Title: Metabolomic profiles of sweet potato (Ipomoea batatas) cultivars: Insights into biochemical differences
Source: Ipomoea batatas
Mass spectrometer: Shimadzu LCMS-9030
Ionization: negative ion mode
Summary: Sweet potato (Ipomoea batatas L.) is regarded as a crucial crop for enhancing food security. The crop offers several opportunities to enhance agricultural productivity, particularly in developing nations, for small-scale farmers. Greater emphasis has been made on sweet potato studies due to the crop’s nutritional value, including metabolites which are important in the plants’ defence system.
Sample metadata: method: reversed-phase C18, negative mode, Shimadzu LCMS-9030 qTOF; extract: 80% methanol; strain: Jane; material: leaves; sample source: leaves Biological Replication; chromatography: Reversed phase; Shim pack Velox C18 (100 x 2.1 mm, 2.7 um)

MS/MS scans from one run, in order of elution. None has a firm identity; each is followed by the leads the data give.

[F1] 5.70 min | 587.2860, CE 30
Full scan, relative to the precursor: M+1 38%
161.0233 = 19 (C9H5O3-)
173.0447 = 100 (C7H9O5-)
191.0551 = 38 (C7H11O6-)
215.0572 = 39
351.0735 = 37
351.2382 = 22 (C17H35O7-)
381.2045 = 19
587.2914 = 21 (precursor)
Interpretation: Tentative composition C32H43O10-. A better scan would help confirm this. (p = 0.88)

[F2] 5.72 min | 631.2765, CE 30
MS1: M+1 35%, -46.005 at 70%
161.0239 = 64 (C9H5O3-)
531.3337 = 6
587.2873 = 100 (C32H43O10- (CO2 lost))
Interpretation: Tentative composition C33H43O12-. (p = 0.67)

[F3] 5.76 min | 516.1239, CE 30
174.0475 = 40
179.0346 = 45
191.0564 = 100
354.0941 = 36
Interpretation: [M-H]- of C25H24O12, probably 3,4-di-O-caffeoylquinic acid, O=C(C=Cc1ccc(O)c(O)c1)OC1CC(O)(C(=O)O)CC(O)C1OC(=O)C=Cc1ccc(O)c(O)c1. Class: Organooxygen compounds. What was isolated is the M+1 isotope of that ion. (p = 0.74)

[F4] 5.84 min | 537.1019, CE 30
375.0724 = 100 (C18H15O9-)
493.9696 = 15
Interpretation: [M+Na-2H]- of C25H24O12, probably 3,4-di-O-caffeoylquinic acid, O=C(C=Cc1ccc(O)c(O)c1)OC1CC(O)(C(=O)O)CC(O)C1OC(=O)C=Cc1ccc(O)c(O)c1. Class: Organooxygen compounds. Another ion of the same compound would help confirm this. (p = 0.74)

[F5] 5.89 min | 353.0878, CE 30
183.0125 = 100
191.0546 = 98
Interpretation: The ion is C16H17O9-. A better scan would help confirm this.

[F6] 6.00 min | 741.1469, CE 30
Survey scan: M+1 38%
165.0188 = 100 (C8H5O4-)
357.0614 = 62 (C18H13O8-)
Interpretation: [M-H]- of C38H30O16; best candidate, uncertain: O=C(O)c1ccc(C(=O)OCCOC(=O)c2ccc(C(=O)OCCOC(=O)c3ccc(C(=O)OCCOC(=O)c4ccc(C(=O)O)cc4)cc3)cc2)cc1. A better scan would help confirm this. (p = 0.51).
Candidates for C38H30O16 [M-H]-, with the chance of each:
  O=C(O)c1ccc(C(=O)OCCOC(=O)c2ccc(C(=O)OCCOC(=O)c3ccc(C(=O)OCCOC(=O)c4ccc(C(=O)O)cc4)cc3)cc2)cc1 (0.51)
  none of these (0.49)

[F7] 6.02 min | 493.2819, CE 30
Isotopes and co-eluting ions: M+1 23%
135.0444 = 13 (C8H7O2-)
175.0402 = 18 (C10H7O3-)
429.2295 = 24
461.2536 = 100 (C26H37O7- (CH4O lost))
Interpretation: Ion C27H41O8-, likely [M-H]- of C27H42O8; structure open. (p = 0.71)

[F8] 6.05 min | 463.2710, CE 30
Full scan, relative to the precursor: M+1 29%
134.0370 = 60 (C8H6O2-•)
135.0442 = 75 (C8H7O2-)
161.0247 = 65 (C9H5O3-)
175.0403 = 43 (C10H7O3-)
179.0352 = 32 (C9H7O4-)
193.0490 = 37
295.2268 = 25 (C18H31O3-)
431.2454 = 92
463.2708 = 100 (precursor)
Interpretation: Tentative composition C26H39O7-. A better scan would help confirm this. (p = 0.80)

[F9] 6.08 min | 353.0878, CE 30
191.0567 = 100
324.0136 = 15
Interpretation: The ion is C16H17O9-. A better scan would help confirm this.

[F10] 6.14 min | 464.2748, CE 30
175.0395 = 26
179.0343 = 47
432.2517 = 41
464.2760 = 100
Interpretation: Tentative composition C26H39O7-. What was isolated is the M+1 isotope of that ion. (p = 0.66)

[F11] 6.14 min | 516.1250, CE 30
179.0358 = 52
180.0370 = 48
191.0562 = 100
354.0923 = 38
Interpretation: The ion is C25H23O12-. What was isolated is the M+1 isotope of that ion.

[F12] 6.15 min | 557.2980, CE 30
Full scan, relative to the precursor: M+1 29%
275.2016 = 100 (C18H27O2-)
555.3719 = 11
Interpretation: Tentative composition C28H45O11-. Another ion of the same compound would help confirm this. (p = 0.63)

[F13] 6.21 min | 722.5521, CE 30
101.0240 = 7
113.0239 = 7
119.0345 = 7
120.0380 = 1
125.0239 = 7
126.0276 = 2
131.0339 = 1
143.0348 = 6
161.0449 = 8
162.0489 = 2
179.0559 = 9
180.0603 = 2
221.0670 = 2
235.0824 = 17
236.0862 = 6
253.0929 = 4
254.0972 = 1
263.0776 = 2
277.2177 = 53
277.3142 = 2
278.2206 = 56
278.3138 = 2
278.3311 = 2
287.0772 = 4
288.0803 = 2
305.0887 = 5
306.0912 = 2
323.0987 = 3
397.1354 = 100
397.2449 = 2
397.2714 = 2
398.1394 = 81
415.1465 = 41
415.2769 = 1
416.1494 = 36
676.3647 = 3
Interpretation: Small ions: 143.0348 C6H7O4-, 125.0239 C6H5O3-, 113.0239 C5H5O3-, 101.0240 C4H5O3-. Formula: undetermined. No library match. The spectrum may be mixed.

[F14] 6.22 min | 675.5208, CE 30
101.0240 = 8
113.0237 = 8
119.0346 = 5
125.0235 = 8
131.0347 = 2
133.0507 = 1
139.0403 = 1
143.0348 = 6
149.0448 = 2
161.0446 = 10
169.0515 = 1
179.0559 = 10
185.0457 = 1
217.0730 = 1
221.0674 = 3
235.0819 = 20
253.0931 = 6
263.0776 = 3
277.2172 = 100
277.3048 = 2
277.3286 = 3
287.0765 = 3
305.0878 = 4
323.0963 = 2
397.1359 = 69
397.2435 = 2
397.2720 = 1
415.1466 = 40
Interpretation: Small ions: 143.0348 C6H7O4-, 113.0237 C5H5O3-, 101.0240 C4H5O3-. Formula: undetermined. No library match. The spectrum may be mixed.

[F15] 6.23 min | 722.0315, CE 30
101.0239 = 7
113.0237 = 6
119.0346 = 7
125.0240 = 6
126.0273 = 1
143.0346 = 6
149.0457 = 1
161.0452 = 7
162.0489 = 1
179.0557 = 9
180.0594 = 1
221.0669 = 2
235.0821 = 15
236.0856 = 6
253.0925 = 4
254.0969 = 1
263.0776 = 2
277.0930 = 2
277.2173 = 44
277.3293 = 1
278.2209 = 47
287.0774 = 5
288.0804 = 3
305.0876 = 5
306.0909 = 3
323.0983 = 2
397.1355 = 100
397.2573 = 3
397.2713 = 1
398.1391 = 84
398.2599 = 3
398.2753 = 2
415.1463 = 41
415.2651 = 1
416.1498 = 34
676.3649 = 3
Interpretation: Reads as multiply charged ion. Another ion of the same compound would help confirm this. (p = 0.90) The spectrum may be mixed.
